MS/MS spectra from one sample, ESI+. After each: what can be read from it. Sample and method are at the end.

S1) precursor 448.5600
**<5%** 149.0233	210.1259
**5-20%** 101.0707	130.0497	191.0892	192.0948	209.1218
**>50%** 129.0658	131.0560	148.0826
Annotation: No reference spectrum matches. Formula: undetermined. Small ions: 130.0497 C5H8NO3+, 101.0707 C4H9N2O+. Eluted at 7.0 min.

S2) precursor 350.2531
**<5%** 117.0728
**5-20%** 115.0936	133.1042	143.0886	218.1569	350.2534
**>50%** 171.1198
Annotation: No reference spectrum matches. Tentative formulas, best first: C21H36NOS+ 0.35. Eluted at 7.3 min.

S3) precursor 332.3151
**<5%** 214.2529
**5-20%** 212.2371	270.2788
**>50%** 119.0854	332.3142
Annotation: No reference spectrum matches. Tentative formulas, best first: C19H42NO3+ 0.88. Top candidate: [M+H]+ of C19H41NO3. Assuming C19H42NO3+: main product ions: 270.2788 C17H36NO+, 214.2529 C14H32N+, 212.2371 C14H30N+, 119.0854 C9H11+. Eluted at 6.8 min.

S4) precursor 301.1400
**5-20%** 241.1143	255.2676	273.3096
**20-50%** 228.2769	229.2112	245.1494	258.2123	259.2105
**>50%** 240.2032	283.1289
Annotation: The ion is C16H22NaO4+. Another ion of the same compound would help confirm this. Eluted at 7.1 min.

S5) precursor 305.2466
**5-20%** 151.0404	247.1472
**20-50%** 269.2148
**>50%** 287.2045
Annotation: Best ion formula, uncertain: C20H33O2+. Another ion of the same compound would help confirm this. Some main peaks are unassigned, so the spectrum may be mixed. Eluted at 7.1 min.

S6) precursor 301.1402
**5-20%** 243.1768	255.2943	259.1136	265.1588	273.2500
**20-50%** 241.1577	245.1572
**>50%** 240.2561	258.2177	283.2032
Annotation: The ion is C16H22NaO4+. Another ion of the same compound would help confirm this. Eluted at 7.2 min.

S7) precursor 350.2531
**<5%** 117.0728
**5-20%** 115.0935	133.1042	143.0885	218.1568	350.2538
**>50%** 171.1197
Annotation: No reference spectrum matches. Tentative formulas, best first: C21H36NOS+ 0.44. Eluted at 6.9 min.

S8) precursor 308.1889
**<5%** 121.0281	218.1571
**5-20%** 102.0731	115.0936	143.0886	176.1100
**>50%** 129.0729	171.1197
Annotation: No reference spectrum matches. Tentative formulas, best first: C14H30NO4S+ 0.68. Top candidate: [M+H]+ of C14H29NO4S. Assuming C14H30NO4S+: fragments: 218.1571 C11H24NOS+, 176.1100 C8H18NOS+, 171.1197 C10H19S+, 143.0886 C8H15S+, 129.0729 C7H13S+, 121.0281 C7H5O2+. Eluted at 7.4 min.

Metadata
Instrument: LTQ Velos ETD
Run type: pooled QC
Method: LC-MS/MS lipidomics, positive mode
Dataset: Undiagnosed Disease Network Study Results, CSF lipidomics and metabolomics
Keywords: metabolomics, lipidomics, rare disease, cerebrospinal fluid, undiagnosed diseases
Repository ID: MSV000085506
